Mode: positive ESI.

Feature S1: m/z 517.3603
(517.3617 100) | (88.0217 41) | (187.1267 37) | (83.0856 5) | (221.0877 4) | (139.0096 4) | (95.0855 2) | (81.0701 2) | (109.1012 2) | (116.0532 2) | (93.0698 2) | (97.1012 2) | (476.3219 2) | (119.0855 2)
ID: Small ions: 95.0855 C7H11+, 83.0856 C6H11+, 81.0701 C6H9+. It comes off at 716 s.

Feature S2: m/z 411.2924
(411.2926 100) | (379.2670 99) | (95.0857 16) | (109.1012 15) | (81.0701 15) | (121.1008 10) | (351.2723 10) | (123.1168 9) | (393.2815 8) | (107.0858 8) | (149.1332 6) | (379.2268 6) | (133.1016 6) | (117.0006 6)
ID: Ranked ion formulas (unconfirmed): C24H43O3S+ 0.44. Mass differences fit CH4O to 379.2670, C2H4O2 to 351.2723. Small ions: 149.1332 C11H17+, 133.1016 C10H13+, 123.1168 C9H15+, 121.1008 C9H13+, 109.1012 C8H13+, 107.0858 C8H11+, 95.0857 C7H11+, 81.0701 C6H9+. It comes off at 677 s.

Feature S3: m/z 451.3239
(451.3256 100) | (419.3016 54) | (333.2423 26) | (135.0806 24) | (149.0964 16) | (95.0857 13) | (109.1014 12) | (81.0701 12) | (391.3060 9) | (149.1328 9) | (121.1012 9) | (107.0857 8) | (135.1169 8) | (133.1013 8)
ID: Small ions: 149.1328 C11H17+, 149.0964 C10H13O+, 135.1169 C10H15+, 135.0806 C9H11O+, 133.1013 C10H13+, 121.1012 C9H13+, 109.1014 C8H13+, 107.0857 C8H11+, 95.0857 C7H11+, 81.0701 C6H9+. It comes off at 689 s.

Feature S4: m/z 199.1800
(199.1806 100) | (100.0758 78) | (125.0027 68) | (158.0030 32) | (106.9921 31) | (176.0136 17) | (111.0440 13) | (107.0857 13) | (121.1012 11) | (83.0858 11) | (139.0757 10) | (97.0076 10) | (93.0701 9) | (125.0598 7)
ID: Small ions: 100.0758 C5H10NO+, 83.0858 C6H11+. It comes off at 802 s.

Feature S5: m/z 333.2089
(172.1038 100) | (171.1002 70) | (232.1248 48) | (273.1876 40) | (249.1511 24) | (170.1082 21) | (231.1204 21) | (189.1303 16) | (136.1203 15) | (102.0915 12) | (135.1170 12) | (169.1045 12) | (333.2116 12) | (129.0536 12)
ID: Mass differences fit C2H4O2 to 273.1876. Small ions: 135.1170 C10H15+, 102.0915 C5H12NO+. It comes off at 630 s.

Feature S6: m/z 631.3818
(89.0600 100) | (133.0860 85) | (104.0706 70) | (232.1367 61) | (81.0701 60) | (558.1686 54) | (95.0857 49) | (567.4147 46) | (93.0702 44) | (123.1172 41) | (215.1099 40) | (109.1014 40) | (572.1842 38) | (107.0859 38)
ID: Small ions: 133.0860 C6H13O3+, 123.1172 C9H15+, 109.1014 C8H13+, 107.0859 C8H11+, 104.0706 C4H10NO2+, 95.0857 C7H11+, 93.0702 C7H9+, 89.0600 C4H9O2+, 81.0701 C6H9+. It comes off at 595 s.

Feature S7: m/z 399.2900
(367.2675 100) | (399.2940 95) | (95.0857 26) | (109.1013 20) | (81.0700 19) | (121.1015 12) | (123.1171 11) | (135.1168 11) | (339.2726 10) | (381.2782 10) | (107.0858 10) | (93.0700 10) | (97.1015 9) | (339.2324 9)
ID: Mass differences fit H2O to 381.2782. Small ions: 135.1168 C10H15+, 123.1171 C9H15+, 121.1015 C9H13+, 109.1013 C8H13+, 107.0858 C8H11+, 97.1015 C7H13+, 95.0857 C7H11+, 93.0700 C7H9+, 81.0700 C6H9+. It comes off at 672 s.

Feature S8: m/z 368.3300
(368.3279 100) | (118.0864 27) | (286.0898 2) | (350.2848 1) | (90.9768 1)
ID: Ion formula probably C24H43NNa+. This ion alone may not settle the call. It comes off at 715 s.

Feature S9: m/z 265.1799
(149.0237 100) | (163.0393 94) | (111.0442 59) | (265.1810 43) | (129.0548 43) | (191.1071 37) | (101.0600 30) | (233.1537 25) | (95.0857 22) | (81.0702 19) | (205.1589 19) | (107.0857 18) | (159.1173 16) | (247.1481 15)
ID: Ion formula probably C16H25O3+. Estimated probability 0.81. It comes off at 620 s.
Peaks: 81.0702 = C6H9+ | 95.0857 = C7H11+ | 101.0600 = C5H9O2+ | 107.0857 = C8H11+ | 111.0442 = C6H7O2+ | 129.0548 = C6H9O3+ | 159.1173 = C12H15+ | 191.1071 = C12H15O2+ (C4H10O lost) | 205.1589 = C14H21O+ (C2H4O2 lost) | 233.1537 = C15H21O2+ (CH4O lost) | 265.1810 = C16H25O3+ precursor

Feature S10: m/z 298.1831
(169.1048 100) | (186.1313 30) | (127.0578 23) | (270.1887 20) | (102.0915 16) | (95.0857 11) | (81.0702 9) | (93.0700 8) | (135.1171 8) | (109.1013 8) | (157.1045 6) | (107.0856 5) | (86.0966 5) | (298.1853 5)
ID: Ion formula probably C16H28NO2S+. Estimated probability 0.79. It comes off at 630 s.
Peaks: 81.0702 = C6H9+ | 86.0966 = C5H12N+ | 93.0700 = C7H9+ | 95.0857 = C7H11+ | 102.0915 = C5H12NO+ | 107.0856 = C8H11+ | 109.1013 = C8H13+ | 127.0578 = C7H11S+ | 135.1171 = C10H15+ | 157.1045 = C9H17S+ | 169.1048 = C10H17S+ | 186.1313 = C10H20NS+ | 270.1887 = C15H28NOS+ (CO lost) | 298.1853 = C16H28NO2S+ precursor

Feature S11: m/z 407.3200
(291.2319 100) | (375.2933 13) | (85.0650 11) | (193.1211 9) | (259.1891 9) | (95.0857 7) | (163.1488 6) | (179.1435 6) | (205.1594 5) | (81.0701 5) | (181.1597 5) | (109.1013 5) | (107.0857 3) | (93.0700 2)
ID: Mass differences fit CH4O to 375.2933. Small ions: 163.1488 C12H19+, 95.0857 C7H11+, 85.0650 C5H9O+, 81.0701 C6H9+. It comes off at 722 s.

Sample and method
Source given for the study: environmental samples
MS platform: Q Exactive
Preparation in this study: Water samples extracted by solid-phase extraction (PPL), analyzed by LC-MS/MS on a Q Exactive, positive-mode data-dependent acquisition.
Extract: solid-phase extraction (PPL)
Material: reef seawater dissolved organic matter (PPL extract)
Setting: coral reef, Moorea
Data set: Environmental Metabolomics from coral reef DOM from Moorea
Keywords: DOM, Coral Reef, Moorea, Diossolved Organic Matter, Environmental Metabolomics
